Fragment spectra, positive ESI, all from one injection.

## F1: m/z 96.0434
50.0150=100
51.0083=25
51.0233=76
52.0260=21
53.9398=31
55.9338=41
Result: Tentative composition C5H6NO+. Estimated probability 0.60. Retention time: 0.4 min.
Fragment ions: m/z 51.0233 C4H3+ (CH3NO lost)

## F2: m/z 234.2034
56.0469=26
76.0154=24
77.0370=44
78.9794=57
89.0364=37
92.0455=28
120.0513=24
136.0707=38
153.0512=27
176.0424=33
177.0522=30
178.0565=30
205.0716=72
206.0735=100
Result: Tentative composition C12H28NO3+. A better scan would help confirm this. Much of the strong signal is not assigned to this ion. Retention time: 1.5 min.

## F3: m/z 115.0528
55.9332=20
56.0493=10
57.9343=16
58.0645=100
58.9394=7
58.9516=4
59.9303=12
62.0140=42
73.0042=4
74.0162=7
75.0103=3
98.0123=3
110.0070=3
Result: Tentative composition C9H7+. Possibly formed in the source. Much of the strong signal is not assigned to this ion. Retention time: 1.1 min.

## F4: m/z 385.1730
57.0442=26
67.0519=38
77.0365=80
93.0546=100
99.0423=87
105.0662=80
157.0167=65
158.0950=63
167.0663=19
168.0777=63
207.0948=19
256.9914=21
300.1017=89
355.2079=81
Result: Tentative composition C21H25N2O5+. This ion alone may not settle the call. Estimated probability 0.70. Retention time: 1.5 min.
Fragment ions: m/z 57.0442 C2H5N2+ | m/z 93.0546 C3H9O3+ | m/z 99.0423 C5H7O2+ | m/z 105.0662 C3H9N2O2+ | m/z 158.0950 C11H12N+ | m/z 167.0663 C4H11N2O5+ | m/z 207.0948 C7H15N2O5+ (C14H10 lost) | m/z 300.1017 C20H14NO2+ (CH11NO3 lost)

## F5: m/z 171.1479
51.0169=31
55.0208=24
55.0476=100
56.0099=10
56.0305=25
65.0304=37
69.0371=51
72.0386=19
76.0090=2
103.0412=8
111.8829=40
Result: Tentative composition C9H19N2O+. A better scan would help confirm this. Much of the strong signal is not assigned to this ion. Retention time: 1.6 min.

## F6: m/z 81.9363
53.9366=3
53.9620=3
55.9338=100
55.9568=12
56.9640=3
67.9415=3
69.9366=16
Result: Likely inorganic or metal-containing ion. Estimated probability 0.80. Retention time: 0.0 min.

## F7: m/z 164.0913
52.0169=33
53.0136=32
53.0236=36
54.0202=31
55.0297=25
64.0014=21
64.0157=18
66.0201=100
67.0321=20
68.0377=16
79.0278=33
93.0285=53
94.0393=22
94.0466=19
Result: Likely 6-dimethylaminopurine, CN(C)c1ncnc2nc[nH]c12 (C7H9N5, [M+H]+). A better scan would help confirm this. Estimated probability 0.82. Retention time: 0.6 min.
Structure candidates for C7H9N5 [M+H]+, most likely first: 6-dimethylaminopurine, CN(C)c1ncnc2nc[nH]c12: 82% | not listed: 18%
Fragment ions: m/z 52.0169 C3H2N+ (C4H8N4 lost) | m/z 53.0136 C2HN2+ (C5H9N3 lost) | m/z 55.0297 C2H3N2+ (C5H7N3 lost) | m/z 79.0278 C4H3N2+ (C3H7N3 lost) | m/z 94.0393 C4H4N3+ (C3H6N2 lost)

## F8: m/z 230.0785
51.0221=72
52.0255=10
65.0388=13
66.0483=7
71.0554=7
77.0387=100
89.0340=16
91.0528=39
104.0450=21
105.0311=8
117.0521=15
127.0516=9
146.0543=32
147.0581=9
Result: Tentative composition C13H12NO3+. Estimated probability 0.51. Retention time: 1.5 min.
Fragment ions: m/z 51.0221 C4H3+ (C9H9NO3 lost) | m/z 65.0388 C5H5+ (C8H7NO3 lost) | m/z 77.0387 C6H5+ (C7H7NO3 lost) | m/z 91.0528 C7H7+ (C6H5NO3 lost)

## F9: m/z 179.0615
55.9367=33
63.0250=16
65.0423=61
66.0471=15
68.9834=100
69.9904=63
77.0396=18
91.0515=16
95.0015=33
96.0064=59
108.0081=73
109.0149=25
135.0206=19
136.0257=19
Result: Composition C9H11N2S+; not identified further. A better scan would help confirm this. Much of the strong signal is not assigned to this ion. Retention time: 1.3 min.

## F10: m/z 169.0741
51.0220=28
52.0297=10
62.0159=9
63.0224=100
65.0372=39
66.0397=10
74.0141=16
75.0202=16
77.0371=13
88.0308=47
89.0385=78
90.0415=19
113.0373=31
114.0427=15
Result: [M+H]+ of C11H8N2; best candidate, uncertain: Norharman, c1ccc2c(c1)[nH]c1cnccc12. Estimated probability 0.53. Retention time: 1.1 min.
Structure candidates for C11H8N2 [M+H]+, most likely first: Norharman, c1ccc2c(c1)[nH]c1cnccc12: 53% | C1=Cc2c[nH]c3cccc(c23)C=N1: 4% | not listed: 43%
Fragment ions: m/z 51.0220 C4H3+ (C7H6N2 lost) | m/z 63.0224 C5H3+ (C6H6N2 lost) | m/z 65.0372 C5H5+ (C6H4N2 lost) | m/z 77.0371 C6H5+ (C5H4N2 lost) | m/z 89.0385 C7H5+ (C4H4N2 lost) | m/z 113.0373 C9H5+ (C2H4N2 lost)

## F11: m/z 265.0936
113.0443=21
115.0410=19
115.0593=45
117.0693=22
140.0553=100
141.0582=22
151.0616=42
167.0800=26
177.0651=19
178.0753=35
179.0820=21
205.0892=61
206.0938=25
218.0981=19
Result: Tentative composition C16H13N2O2+. A better scan would help confirm this. Retention time: 1.3 min.

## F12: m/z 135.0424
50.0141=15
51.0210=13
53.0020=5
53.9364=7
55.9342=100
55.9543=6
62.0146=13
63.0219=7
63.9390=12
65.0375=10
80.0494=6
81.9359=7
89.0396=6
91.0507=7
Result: Tentative composition C8H7O2+. Much of the strong signal is not assigned to this ion. Retention time: 0.9 min.

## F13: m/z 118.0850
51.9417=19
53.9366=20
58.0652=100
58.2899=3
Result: Composition C5H12NO2+; not identified further. Estimated probability 0.92. Retention time: 1.3 min.
Fragment ions: m/z 58.0652 C3H8N+ (C2H4O2 lost)

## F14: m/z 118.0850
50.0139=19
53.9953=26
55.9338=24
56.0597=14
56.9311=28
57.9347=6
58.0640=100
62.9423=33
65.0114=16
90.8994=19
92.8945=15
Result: Composition C5H12NO2+; not identified further. A better scan would help confirm this. Much of the strong signal is not assigned to this ion. Retention time: 0.5 min.

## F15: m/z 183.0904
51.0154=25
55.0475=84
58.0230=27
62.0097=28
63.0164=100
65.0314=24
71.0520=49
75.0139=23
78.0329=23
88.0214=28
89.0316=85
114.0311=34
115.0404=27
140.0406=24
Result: Tentative composition C12H11N2+. A better scan would help confirm this. Much of the strong signal is not assigned to this ion. Retention time: 1.2 min.

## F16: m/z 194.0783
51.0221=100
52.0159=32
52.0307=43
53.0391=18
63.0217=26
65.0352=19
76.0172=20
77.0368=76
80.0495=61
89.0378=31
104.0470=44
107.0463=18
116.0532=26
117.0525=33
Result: Composition C10H12NO3+; not identified further. A better scan would help confirm this. Estimated probability 0.92. Retention time: 0.5 min.
Structure candidates for C10H11NO3 [M+H]+, most likely first: N-methyl-2,3-dihydro-1,4-benzodioxine-3-carboxamide, CNC(=O)C1COc2ccccc2O1: 14% | not listed: 86%
Fragment ions: m/z 51.0221 C4H3+ (C6H9NO3 lost) | m/z 53.0391 C4H5+ (C6H7NO3 lost) | m/z 63.0217 C5H3+ (C5H9NO3 lost) | m/z 77.0368 C6H5+ (C4H7NO3 lost) | m/z 80.0495 C5H6N+ (C5H6O3 lost) | m/z 89.0378 C7H5+ (C3H7NO3 lost)

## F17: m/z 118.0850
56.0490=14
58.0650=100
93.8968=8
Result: Composition C5H12NO2+; not identified further. Estimated probability 0.94. Retention time: 0.7 min.
Fragment ions: m/z 56.0490 C3H6N+ (C2H6O2 lost) | m/z 58.0650 C3H8N+ (C2H4O2 lost)

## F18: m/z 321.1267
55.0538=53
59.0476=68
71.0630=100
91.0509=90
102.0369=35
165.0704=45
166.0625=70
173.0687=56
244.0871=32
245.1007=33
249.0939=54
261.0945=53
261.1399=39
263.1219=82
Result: Low-mass fragments fit 59.0476 C3H7O+, 55.0538 C4H7+. Formula: undetermined. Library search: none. Retention time: 1.4 min.

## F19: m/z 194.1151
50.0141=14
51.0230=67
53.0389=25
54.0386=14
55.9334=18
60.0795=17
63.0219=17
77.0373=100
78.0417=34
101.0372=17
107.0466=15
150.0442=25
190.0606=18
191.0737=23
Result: Tentative composition C11H16NO2+. Estimated probability 0.57. Retention time: 1.5 min.
Fragment ions: m/z 51.0230 C4H3+ (C7H13NO2 lost) | m/z 53.0389 C4H5+ (C7H11NO2 lost) | m/z 60.0795 C3H10N+ (C8H6O2 lost) | m/z 63.0219 C5H3+ (C6H13NO2 lost) | m/z 77.0373 C6H5+ (C5H11NO2 lost) | m/z 101.0372 C8H5+ (C3H11NO2 lost)

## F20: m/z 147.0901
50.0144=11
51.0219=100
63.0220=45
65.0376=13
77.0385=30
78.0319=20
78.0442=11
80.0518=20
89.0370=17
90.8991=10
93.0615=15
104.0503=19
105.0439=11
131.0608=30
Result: Ion C9H11N2+, likely [M+H]+ of C9H10N2; structure open. Estimated probability 0.79. Retention time: 1.0 min.
Structure candidates for C9H10N2 [M+H]+, most likely first: Dimethylbenzimidazole, Cc1cc2nc[nH]c2cc1C: 50% | 1,3-Dimethylpyrrolo[1,2-a]pyrazine, Cc1cn2cccc2c(C)n1: 6% | 3,4-Dimethylpyrrolo[1,2-a]pyrazine, Cc1ncc2cccn2c1C: 5% | not listed: 39%
Fragment ions: m/z 51.0219 C4H3+ (C5H8N2 lost) | m/z 63.0220 C5H3+ (C4H8N2 lost) | m/z 65.0376 C5H5+ (C4H6N2 lost) | m/z 77.0385 C6H5+ (C3H6N2 lost) | m/z 89.0370 C7H5+ (C2H6N2 lost) | m/z 104.0503 C7H6N+ (C2H5N lost) | m/z 105.0439 C6H5N2+ (C3H6 lost) | m/z 131.0608 C8H7N2+ (CH4 lost)

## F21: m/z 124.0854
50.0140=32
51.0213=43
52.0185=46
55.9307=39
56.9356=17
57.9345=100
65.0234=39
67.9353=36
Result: Likely inorganic or metal-containing ion. A better scan would help confirm this. Estimated probability 0.69. Retention time: 1.7 min.

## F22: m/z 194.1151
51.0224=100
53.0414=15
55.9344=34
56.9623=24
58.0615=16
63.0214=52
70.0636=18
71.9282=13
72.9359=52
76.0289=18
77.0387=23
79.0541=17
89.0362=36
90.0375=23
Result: Ion C11H16NO2+, likely [M+H]+ of C11H15NO2; structure open. A better scan would help confirm this. Estimated probability 0.85. Retention time: 0.1 min.
Fragment ions: m/z 51.0224 C4H3+ (C7H13NO2 lost) | m/z 63.0214 C5H3+ (C6H13NO2 lost) | m/z 70.0636 C4H8N+ (C7H8O2 lost) | m/z 77.0387 C6H5+ (C5H11NO2 lost) | m/z 79.0541 C6H7+ (C5H9NO2 lost)

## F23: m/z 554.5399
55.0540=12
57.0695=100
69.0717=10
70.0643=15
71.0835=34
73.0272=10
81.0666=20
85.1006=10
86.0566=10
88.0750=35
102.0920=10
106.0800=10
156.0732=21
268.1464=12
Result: Low-mass fragments fit 88.0750 C4H10NO+, 85.1006 C6H13+, 73.0272 C3H5O2+, 70.0643 C4H8N+, 57.0695 C4H9+, 55.0540 C4H7+. Formula: undetermined. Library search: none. Retention time: 1.6 min.

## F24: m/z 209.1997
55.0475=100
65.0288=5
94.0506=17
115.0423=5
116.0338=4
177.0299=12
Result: Tentative composition C13H25N2+. A better scan would help confirm this. Much of the strong signal is not assigned to this ion. Retention time: 1.6 min.

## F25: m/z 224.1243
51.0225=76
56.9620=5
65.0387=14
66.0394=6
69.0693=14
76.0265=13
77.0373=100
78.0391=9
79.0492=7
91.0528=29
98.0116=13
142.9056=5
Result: Low-mass fragments fit 69.0693 C5H9+. Candidate ion formulas, none certain: C8H22N3S2+, score 0.08. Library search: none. Retention time: 0.9 min.

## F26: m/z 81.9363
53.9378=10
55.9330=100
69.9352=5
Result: Likely inorganic or metal-containing ion. Estimated probability 0.80. Retention time: 0.6 min.

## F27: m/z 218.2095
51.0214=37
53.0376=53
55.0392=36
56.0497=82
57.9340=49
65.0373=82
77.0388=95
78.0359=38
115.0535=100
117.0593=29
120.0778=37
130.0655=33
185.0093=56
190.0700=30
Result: Tentative composition C12H28NO2+. A better scan would help confirm this. Much of the strong signal is not assigned to this ion. Retention time: 1.5 min.

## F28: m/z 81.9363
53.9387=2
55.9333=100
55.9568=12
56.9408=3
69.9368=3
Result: Likely inorganic or metal-containing ion. Estimated probability 0.80. Retention time: 0.6 min.

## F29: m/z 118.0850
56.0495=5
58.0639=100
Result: Composition C5H12NO2+; not identified further. A better scan would help confirm this. Estimated probability 0.94. Retention time: 0.9 min.
Fragment ions: m/z 56.0495 C3H6N+ (C2H6O2 lost) | m/z 58.0639 C3H8N+ (C2H4O2 lost)

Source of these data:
Source: Antarctic bacteria
MS platform: Agilent QTOF
Study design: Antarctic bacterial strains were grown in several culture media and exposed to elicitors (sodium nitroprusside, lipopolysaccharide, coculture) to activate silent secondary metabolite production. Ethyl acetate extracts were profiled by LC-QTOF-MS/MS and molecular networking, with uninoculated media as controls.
Sample metadata: medium: ISP4
Title: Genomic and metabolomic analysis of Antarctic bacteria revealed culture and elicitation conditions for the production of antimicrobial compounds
Tags: Metabolome, Antarctic, Bacteria
